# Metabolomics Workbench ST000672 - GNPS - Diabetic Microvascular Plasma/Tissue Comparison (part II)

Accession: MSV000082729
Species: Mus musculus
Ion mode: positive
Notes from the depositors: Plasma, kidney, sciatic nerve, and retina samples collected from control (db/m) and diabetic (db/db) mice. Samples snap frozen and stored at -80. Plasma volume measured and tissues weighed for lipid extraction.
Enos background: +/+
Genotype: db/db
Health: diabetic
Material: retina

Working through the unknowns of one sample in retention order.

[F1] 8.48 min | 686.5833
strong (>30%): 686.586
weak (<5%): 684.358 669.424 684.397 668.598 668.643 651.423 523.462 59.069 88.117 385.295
Ion formula C42H81KNO3+; adduct and structure open. This ion alone may not settle the call.

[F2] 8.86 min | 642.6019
strong (>30%): 607.565 [C39H75O4+ (loss of H2O + NH3)]
medium (5-30%): 341.305 [C21H41O3+] 642.604 [C39H80NO5+ (precursor)]
Best ion formula, uncertain: C39H80NO5+.

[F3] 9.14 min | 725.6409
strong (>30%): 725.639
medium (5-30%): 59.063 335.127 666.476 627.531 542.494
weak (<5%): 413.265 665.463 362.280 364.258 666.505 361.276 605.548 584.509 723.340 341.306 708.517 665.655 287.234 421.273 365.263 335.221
Ion formula C43H85N2O6+; adduct and structure open. This ion alone may not settle the call.

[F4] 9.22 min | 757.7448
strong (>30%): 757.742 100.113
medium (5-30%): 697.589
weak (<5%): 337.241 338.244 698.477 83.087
Low-mass fragments fit 100.113 C6H14N+, 83.087 C6H11+. Formula: undetermined. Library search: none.

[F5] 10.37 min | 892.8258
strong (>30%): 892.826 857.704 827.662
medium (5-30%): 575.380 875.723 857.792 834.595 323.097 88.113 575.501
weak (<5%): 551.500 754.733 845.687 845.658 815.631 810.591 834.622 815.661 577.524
Best ion formula, uncertain: C56H110NO6+. This scan alone may not settle the call.

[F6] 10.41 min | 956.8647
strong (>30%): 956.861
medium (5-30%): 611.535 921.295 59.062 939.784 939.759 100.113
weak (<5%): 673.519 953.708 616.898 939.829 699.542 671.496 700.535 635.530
Best ion formula, uncertain: C61H114NO6+.

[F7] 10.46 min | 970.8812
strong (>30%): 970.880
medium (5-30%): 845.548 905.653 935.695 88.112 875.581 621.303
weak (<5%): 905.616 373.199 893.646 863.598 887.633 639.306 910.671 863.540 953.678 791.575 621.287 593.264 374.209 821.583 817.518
Best ion formula, uncertain: C62H116NO6+.

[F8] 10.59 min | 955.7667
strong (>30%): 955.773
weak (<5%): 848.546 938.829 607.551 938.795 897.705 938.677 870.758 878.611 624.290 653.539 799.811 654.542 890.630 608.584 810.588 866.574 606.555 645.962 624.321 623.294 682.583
Best ion formula, uncertain: C61H104NaO6+. This ion alone may not settle the call.

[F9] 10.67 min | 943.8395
strong (>30%): 943.837 [C59H111N2O6+ (precursor)]
medium (5-30%): 858.763
weak (<5%): 856.601 59.064 883.725 883.854 825.804 413.267 883.553 856.556 858.595 670.574 [C43H76NO4+]
Best ion formula, uncertain: C59H111N2O6+. This ion alone may not settle the call.

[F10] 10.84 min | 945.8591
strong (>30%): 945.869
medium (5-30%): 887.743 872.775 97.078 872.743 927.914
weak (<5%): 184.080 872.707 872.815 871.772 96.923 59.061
Ion formula C59H113N2O6+; adduct and structure open. This ion alone may not settle the call.

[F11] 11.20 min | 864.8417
strong (>30%): 864.853 591.568 [C39H75O3+]
medium (5-30%): 565.554 [C37H73O3+] 593.586 [C39H77O3+] 782.568 579.536 [C37H71O4+] 563.540 [C37H71O3+] 806.570 763.609 679.561 847.800 577.516
weak (<5%): 723.547 549.485 184.072 804.500 619.598 [C41H79O3+] 723.517 563.514 751.765 [C53H99O+] 577.539
Best ion formula, uncertain: C55H110NO5+.

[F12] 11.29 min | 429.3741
strong (>30%): 429.373 [C29H49O2+ (precursor)]
medium (5-30%): 165.091 [C10H13O2+] 383.332 [C27H43O+ (loss of C2H6O)]
weak (<5%): 88.114 102.128 163.113 [C11H15O+] 205.121 [C13H17O2+] 191.105 373.314 [C25H41O2+ (loss of C4H8)] 177.094 411.369 219.136 [C14H19O2+] 401.349 342.211 233.160 177.128 [C12H17O+] 371.152 179.108 [C11H15O2+] 175.113 [C12H15O+] 247.170 [C16H23O2+] 103.132 308.972
Best ion formula, uncertain: C29H49O2+.

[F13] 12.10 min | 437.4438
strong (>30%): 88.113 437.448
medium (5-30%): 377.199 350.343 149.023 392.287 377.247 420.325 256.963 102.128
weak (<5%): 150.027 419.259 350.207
Low-mass fragments fit 102.128 C6H16N+, 88.113 C5H14N+. Candidate ion formulas, none certain: C28H57N2O+ (29% of fragment height). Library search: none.

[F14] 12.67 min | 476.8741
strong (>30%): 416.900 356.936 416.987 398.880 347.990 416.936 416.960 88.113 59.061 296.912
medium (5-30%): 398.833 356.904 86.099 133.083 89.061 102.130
Low-mass fragments fit 89.061 C4H9O2+, 88.113 C5H14N+, 59.061 C2H7N2+. Formula: undetermined. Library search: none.

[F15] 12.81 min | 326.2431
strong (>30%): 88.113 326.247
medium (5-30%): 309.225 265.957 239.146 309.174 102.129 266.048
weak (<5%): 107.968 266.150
Low-mass fragments fit 102.129 C6H16N+, 88.113 C5H14N+. Formula: undetermined. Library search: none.

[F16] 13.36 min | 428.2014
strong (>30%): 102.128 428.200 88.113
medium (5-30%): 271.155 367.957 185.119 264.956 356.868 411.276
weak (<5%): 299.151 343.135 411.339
Low-mass fragments fit 102.128 C6H16N+, 88.113 C5H14N+. Candidate ion formulas, none certain: C23H30N3O3S+ (64% of fragment height). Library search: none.

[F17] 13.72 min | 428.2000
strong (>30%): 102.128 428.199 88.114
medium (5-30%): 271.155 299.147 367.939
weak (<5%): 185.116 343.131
Low-mass fragments fit 102.128 C6H16N+, 88.114 C5H14N+. Candidate ion formulas, none certain: C23H30N3O3S+ (58% of fragment height). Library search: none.

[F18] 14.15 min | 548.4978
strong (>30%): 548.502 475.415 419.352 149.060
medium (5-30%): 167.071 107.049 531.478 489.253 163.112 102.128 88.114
Low-mass fragments fit 102.128 C6H16N+, 88.114 C5H14N+. Formula: undetermined. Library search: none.

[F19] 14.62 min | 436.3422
strong (>30%): 436.342 [C26H46NO4+ (precursor)] 391.286 [C24H39O4+ (loss of C2H7N)] 149.024 [C8H5O3+]
medium (5-30%): 88.113 419.313 [C26H43O4+ (loss of NH3)] 102.128 167.035 [C8H7O4+] 279.160 [C16H23O4+]
weak (<5%): 401.347 271.977 348.032 419.228 376.019 261.154 353.210 113.135 263.054 297.915 419.360 71.088 89.118 349.206
Ion formula C26H46NO4+; adduct and structure open. This scan alone may not settle the call.

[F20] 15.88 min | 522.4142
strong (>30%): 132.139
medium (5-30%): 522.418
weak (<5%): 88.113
Candidate ion formulas, none certain: C31H56NO5+ (75% of fragment height). If C31H56NO5+: fragment formulas: 132.139 C7H18NO+, 88.113 C5H14N+. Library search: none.

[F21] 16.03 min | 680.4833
strong (>30%): 663.454 [C42H64O4P+ (loss of NH3)] 607.389 [C38H56O4P+ (loss of C4H11N)]
medium (5-30%): 551.326 [C34H48O4P+] 495.266 [C30H40O4P+]
weak (<5%): 439.200 [C26H32O4P+]
Likely Tris(2,4-di-tert-butylphenyl)phosphate, CC(C)(C)c1ccc(OP(=O)(Oc2ccc(C(C)(C)C)cc2C(C)(C)C)Oc2ccc(C(C)(C)C)cc2C(C)(C)C)c(C(C)(C)C)c1 or a close isomer (C42H63O4P, [M+NH4]+).
Chance of each structure for C42H63O4P [M+NH4]+: Tris(2,4-di-tert-butylphenyl)phosphate, CC(C)(C)c1ccc(OP(=O)(Oc2ccc(C(C)(C)C)cc2C(C)(C)C)Oc2ccc(C(C)(C)C)cc2C(C)(C)C)c(C(C)(C)C)c1: 36%; not listed: 64%

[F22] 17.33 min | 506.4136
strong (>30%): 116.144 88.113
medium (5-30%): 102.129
Low-mass fragments fit 116.144 C7H18N+, 102.129 C6H16N+, 88.113 C5H14N+. Formula: undetermined. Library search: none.
